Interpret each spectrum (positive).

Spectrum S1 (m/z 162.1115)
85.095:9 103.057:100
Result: Best ion formula, uncertain: C7H16NO3+. Much of the strong signal is not assigned to this ion. tR 2.1 min.

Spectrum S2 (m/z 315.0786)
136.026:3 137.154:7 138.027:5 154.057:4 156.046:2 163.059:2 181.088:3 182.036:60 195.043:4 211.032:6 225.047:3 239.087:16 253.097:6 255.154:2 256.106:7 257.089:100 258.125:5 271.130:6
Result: [M+Na]+ of C10H16N2O8, probably EDTA, O=C(O)CN(CCN(CC(=O)O)CC(=O)O)CC(=O)O. A better scan would help confirm this. Confidence 0.73. tR 2.1 min.
Chance of each structure for C10H16N2O8 [M+Na]+: EDTA, O=C(O)CN(CCN(CC(=O)O)CC(=O)O)CC(=O)O: 73%; something else: 27%
Peak formulas, by exact mass: 211.032 = C6H8N2NaO5+

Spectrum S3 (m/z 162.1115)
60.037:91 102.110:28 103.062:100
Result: Best ion formula, uncertain: C7H16NO3+. A better scan would help confirm this. Much of the strong signal is not assigned to this ion. tR 2.1 min.

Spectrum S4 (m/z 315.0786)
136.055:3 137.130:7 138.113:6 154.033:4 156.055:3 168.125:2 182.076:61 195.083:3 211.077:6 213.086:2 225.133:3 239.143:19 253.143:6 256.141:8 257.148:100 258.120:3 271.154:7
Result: Best ion formula, uncertain: C10H16N2NaO8+. A better scan would help confirm this. Much of the strong signal is not assigned to this ion. tR 2.1 min.

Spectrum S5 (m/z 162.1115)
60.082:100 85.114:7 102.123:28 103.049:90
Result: Best ion formula, uncertain: C7H16NO3+. A better scan would help confirm this. Much of the strong signal is not assigned to this ion. tR 2.1 min.

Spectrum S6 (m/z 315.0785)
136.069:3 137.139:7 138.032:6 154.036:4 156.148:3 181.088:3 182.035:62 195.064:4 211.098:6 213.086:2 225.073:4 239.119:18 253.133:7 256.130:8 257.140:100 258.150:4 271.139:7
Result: Best ion formula, uncertain: C10H16N2NaO8+. A better scan would help confirm this. Much of the strong signal is not assigned to this ion. tR 2.2 min.

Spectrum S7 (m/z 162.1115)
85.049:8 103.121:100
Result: Best ion formula, uncertain: C7H16NO3+. Much of the strong signal is not assigned to this ion. tR 2.2 min.

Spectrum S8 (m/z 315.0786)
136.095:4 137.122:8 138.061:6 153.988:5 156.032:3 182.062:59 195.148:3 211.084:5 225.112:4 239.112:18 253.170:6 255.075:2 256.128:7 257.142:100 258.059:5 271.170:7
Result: Best ion formula, uncertain: C10H16N2NaO8+. A better scan would help confirm this. Much of the strong signal is not assigned to this ion. tR 2.2 min.

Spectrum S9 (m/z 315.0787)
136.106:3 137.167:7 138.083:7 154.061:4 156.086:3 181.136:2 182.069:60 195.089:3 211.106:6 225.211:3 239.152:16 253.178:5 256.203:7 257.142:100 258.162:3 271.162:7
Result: Best ion formula, uncertain: C10H16N2NaO8+. A better scan would help confirm this. Much of the strong signal is not assigned to this ion. tR 2.2 min.

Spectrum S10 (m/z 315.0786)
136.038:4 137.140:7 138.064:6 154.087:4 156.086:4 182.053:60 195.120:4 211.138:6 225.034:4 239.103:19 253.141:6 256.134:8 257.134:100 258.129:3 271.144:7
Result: Best ion formula, uncertain: C10H16N2NaO8+. A better scan would help confirm this. Much of the strong signal is not assigned to this ion. tR 2.2 min.

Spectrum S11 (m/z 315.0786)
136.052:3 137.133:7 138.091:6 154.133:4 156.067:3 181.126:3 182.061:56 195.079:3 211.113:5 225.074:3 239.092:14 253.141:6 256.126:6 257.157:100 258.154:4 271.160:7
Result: Best ion formula, uncertain: C10H16N2NaO8+. A better scan would help confirm this. Much of the strong signal is not assigned to this ion. tR 2.2 min.

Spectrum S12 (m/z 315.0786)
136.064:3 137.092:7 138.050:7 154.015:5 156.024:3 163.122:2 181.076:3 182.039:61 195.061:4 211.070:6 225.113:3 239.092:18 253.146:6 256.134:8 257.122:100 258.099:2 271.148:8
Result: Best ion formula, uncertain: C10H16N2NaO8+. A better scan would help confirm this. Much of the strong signal is not assigned to this ion. tR 2.2 min.

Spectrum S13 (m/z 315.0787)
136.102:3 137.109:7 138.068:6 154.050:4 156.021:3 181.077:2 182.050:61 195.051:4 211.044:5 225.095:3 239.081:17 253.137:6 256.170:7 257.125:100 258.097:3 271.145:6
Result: Best ion formula, uncertain: C10H16N2NaO8+. A better scan would help confirm this. Much of the strong signal is not assigned to this ion. tR 2.2 min.

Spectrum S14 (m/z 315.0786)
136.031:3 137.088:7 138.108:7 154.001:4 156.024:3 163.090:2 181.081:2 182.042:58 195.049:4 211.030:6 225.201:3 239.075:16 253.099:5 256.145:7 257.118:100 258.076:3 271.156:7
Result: Best ion formula, uncertain: C10H16N2NaO8+. A better scan would help confirm this. Much of the strong signal is not assigned to this ion. tR 2.3 min.

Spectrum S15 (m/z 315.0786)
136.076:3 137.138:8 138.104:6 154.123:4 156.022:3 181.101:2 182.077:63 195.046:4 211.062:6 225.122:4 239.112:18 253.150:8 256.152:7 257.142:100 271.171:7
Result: Best ion formula, uncertain: C10H16N2NaO8+. A better scan would help confirm this. Much of the strong signal is not assigned to this ion. tR 2.3 min.

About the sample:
Organism or sample type: Homo sapiens
Acquired on: LTQ Orbitrap Velos (Thermo Scientific)
Material: maternal plasma
Data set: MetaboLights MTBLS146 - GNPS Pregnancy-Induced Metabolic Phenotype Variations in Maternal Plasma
